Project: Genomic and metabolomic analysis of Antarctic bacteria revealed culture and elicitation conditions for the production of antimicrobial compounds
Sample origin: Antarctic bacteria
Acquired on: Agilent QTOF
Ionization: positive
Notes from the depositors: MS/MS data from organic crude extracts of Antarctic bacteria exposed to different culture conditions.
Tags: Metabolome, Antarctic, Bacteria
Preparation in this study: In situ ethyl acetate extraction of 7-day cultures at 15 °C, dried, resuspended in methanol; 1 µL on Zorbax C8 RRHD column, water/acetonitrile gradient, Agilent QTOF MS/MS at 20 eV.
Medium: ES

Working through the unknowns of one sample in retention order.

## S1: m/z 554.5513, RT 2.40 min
55.0170[4] (C3H3O+);
55.0537[17] (C4H7+);
57.0698[100] (C4H9+);
58.0714[16];
59.0673[6];
67.0539[11] (C5H7+);
69.0684[6] (C5H9+);
70.0649[61];
71.0636[8];
71.0851[72] (C5H11+);
72.0858[5];
81.0685[12] (C6H9+);
84.0779[5];
85.1005[15] (C6H13+);
88.0757[29];
91.0540[4] (C7H7+);
95.0519[4];
95.0829[7];
102.0909[13];
118.9738[7];
134.0943[5];
143.0829[6];
158.0889[10];
214.1551[7];
273.1367[6];
311.2847[6];
316.3123[4];
520.1584[4]
Assignment: Tentative composition C35H72NO3+. (p = 0.88)

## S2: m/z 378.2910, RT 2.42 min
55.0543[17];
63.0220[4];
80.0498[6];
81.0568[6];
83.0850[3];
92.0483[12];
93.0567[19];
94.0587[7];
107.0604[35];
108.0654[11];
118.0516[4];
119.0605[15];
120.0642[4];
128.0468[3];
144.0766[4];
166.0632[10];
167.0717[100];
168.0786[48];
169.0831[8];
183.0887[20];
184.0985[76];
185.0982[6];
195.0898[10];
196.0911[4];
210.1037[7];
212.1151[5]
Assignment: Fragments with one fitting formula: 80.0498 C5H6N+, 55.0543 C4H7+.

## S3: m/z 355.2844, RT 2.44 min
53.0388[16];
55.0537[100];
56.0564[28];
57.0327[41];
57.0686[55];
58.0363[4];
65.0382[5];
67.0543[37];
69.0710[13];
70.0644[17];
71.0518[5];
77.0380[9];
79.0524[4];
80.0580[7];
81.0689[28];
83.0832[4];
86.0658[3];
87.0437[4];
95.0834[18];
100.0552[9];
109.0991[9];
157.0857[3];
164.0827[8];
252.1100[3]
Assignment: Fragments with one fitting formula: 70.0644 C4H8N+, 69.0710 C5H9+, 67.0543 C5H7+, 57.0686 C4H9+, 57.0327 C3H5O+, 55.0537 C4H7+, 53.0388 C4H5+. Possible markers: 70.0644 (proline immonium).

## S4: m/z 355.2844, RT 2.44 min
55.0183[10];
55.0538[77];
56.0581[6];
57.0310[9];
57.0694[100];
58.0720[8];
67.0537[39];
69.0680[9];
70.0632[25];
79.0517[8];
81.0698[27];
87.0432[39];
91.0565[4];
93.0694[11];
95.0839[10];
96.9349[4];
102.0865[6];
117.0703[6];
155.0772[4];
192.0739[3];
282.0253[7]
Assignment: Fragments with one fitting formula: 117.0703 C9H9+, 87.0432 C4H7O2+, 81.0698 C6H9+, 57.0694 C4H9+, 55.0538 C4H7+, 55.0183 C3H3O+.

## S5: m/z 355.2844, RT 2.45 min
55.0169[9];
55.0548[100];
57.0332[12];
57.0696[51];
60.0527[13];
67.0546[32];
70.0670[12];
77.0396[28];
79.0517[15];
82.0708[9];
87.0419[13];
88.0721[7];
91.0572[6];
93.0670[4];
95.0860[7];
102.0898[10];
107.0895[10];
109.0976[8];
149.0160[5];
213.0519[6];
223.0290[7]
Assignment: Fragments with one fitting formula: 95.0860 C7H11+, 67.0546 C5H7+, 57.0696 C4H9+, 57.0332 C3H5O+, 55.0548 C4H7+, 55.0169 C3H3O+. Tentative formulas, best first: C22H35N4+ 0.11.

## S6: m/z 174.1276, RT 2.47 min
50.0149[8];
51.0220[79] (C4H3+ (loss of C8H13N));
52.0248[9];
53.0381[12] (C4H5+ (loss of C8H11N));
62.0129[11];
63.0237[28] (C5H3+ (loss of C7H13N));
65.0382[62] (C5H5+ (loss of C7H11N));
67.0422[4];
75.0229[19];
77.0382[100] (C6H5+ (loss of C6H11N));
78.0401[17];
89.0384[43] (C7H5+ (loss of C5H11N));
90.0413[10];
91.0544[6] (C7H7+ (loss of C5H9N));
92.0583[8];
103.0555[4];
115.0527[38] (C9H7+ (loss of C3H9N));
116.0505[6] (C8H6N+ (loss of C4H10));
117.0518[6];
126.0481[12];
127.0506[8];
128.0622[8];
129.0527[4];
130.0634[11] (C9H8N+ (loss of C3H8));
142.0593[5];
143.0759[8]
Assignment: Tentatively 2,2,4-Trimethyl-1,2-dihydroquinoline, CC1=CC(C)(C)Nc2ccccc21 (C12H15N, [M+H]+). (p = 0.55).
Chance of each structure for C12H15N [M+H]+: 2,2,4-Trimethyl-1,2-dihydroquinoline, CC1=CC(C)(C)Nc2ccccc21 0.55 | not listed 0.45

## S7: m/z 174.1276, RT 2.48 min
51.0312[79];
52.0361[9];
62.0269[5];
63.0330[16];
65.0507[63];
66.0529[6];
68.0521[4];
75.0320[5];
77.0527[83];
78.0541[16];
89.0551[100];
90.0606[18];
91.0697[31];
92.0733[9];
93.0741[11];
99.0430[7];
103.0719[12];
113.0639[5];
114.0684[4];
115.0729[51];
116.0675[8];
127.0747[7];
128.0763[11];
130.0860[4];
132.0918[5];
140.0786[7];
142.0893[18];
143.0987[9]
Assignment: Composition C12H16N+; not identified further. This scan alone may not settle the call. Some main peaks are unassigned, so the spectrum may be mixed.

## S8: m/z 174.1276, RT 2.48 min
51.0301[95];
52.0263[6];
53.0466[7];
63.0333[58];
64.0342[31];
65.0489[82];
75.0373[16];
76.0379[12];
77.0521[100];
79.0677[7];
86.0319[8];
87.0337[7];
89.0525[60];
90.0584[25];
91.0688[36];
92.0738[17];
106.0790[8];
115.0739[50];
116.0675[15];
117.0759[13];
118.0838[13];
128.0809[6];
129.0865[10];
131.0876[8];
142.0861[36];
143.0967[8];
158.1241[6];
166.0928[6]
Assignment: Composition C12H16N+; not identified further. This scan alone may not settle the call. Some main peaks are unassigned, so the spectrum may be mixed.

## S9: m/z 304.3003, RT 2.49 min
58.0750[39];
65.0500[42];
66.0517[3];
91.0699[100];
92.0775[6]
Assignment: Composition C21H38N+; not identified further. Some main peaks are unassigned, so the spectrum may be mixed.

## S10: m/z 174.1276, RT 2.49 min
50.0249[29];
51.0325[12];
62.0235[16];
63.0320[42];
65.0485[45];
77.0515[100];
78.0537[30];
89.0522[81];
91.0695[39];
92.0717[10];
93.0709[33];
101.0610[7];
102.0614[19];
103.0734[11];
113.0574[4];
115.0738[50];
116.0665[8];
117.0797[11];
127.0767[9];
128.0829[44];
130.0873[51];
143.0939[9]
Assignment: Composition C12H16N+; not identified further. This scan alone may not settle the call. Some main peaks are unassigned, so the spectrum may be mixed.

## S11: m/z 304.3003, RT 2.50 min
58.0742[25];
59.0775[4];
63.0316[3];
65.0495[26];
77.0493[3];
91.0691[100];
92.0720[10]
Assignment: Composition C21H38N+; not identified further. Some main peaks are unassigned, so the spectrum may be mixed.

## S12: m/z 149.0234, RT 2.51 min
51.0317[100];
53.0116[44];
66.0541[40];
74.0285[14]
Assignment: Tentative composition C8H5O3+. This scan alone may not settle the call. Some main peaks are unassigned, so the spectrum may be mixed.

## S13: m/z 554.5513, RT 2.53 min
55.0532[5] (C4H7+);
56.0508[4];
57.0692[100] (C4H9+);
58.0688[5];
59.0580[4];
67.0525[8] (C5H7+);
68.0480[4];
69.0707[5] (C5H9+);
70.0640[39];
71.0670[4];
71.0847[25] (C5H11+);
81.0715[5];
84.0848[4];
85.1013[8] (C6H13+);
88.0756[31];
89.0583[7];
95.0829[9];
187.9576[4];
201.8709[4];
221.1029[5];
283.2567[4]
Assignment: Tentative composition C35H72NO3+. (p = 0.88)

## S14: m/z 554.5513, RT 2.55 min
55.0542[5] (C4H7+);
57.0697[100] (C4H9+);
58.0725[5];
70.0654[29];
71.0848[14] (C5H11+);
73.0269[7] (C3H5O2+);
85.1006[9] (C6H13+);
87.0450[4] (C4H7O2+);
88.0758[41];
89.0583[9];
91.0535[3];
95.0860[4];
102.0917[8];
109.0586[4]
Assignment: Tentative composition C35H72NO3+. (p = 0.88)

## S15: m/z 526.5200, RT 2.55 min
55.0528[11] (C4H7+);
57.0697[100] (C4H9+);
58.0709[6];
67.0537[7] (C5H7+);
69.0704[5] (C5H9+);
70.0652[33];
71.0850[20] (C5H11+);
72.0807[30];
81.0700[13] (C6H9+);
85.0999[5] (C6H13+);
88.0740[19];
93.0708[8] (C7H9+);
100.0792[5];
102.0898[5];
106.0876[6];
122.0838[3];
132.0773[5];
180.8627[3]
Assignment: Composition C33H68NO3+; not identified further. This scan alone may not settle the call. (p = 0.91)

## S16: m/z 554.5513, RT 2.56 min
55.0535[17] (C4H7+);
57.0694[100] (C4H9+);
58.0729[9];
67.0537[15] (C5H7+);
69.0677[8];
70.0646[28];
71.0668[4];
71.0856[29] (C5H11+);
73.0644[3];
83.0836[6];
84.0862[4];
85.1010[7] (C6H13+);
88.0748[22];
89.0584[13];
89.0757[3];
96.0880[5];
102.0893[8];
105.0675[5];
106.0896[4];
119.0870[5];
340.9335[5]
Assignment: Tentative composition C35H72NO3+. (p = 0.88)

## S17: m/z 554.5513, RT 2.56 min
55.0534[5] (C4H7+);
57.0700[100] (C4H9+);
58.0689[5];
67.0561[4];
69.0714[10];
70.0642[42];
71.0854[33] (C5H11+);
79.0523[9];
81.0711[3];
83.0844[8] (C6H11+);
84.0885[6];
85.0997[12] (C6H13+);
87.0441[4];
88.0754[48];
89.0577[4];
95.0849[11] (C7H11+);
106.0855[4];
197.0918[7];
209.1158[4];
221.0800[4];
254.1300[7];
270.2778[5] (C17H36NO+);
282.8701[3];
312.2845[3];
367.3979[3];
458.2183[3]
Assignment: Tentative composition C35H72NO3+. (p = 0.88)

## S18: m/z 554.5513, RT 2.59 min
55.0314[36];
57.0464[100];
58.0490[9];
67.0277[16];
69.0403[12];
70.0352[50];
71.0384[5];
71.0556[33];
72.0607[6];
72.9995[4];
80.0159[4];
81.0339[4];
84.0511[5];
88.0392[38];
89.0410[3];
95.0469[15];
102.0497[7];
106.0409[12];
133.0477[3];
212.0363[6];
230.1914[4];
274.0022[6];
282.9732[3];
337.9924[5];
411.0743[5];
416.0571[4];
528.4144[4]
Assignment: Tentative composition C35H72NO3+. This scan alone may not settle the call. Some main peaks are unassigned, so the spectrum may be mixed.

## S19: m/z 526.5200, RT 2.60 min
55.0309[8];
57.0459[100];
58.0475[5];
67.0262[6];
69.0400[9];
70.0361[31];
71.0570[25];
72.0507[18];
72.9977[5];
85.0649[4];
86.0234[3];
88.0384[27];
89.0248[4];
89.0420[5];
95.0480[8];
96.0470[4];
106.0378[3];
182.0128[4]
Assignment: Composition C33H68NO3+; not identified further. This scan alone may not settle the call. Some main peaks are unassigned, so the spectrum may be mixed.
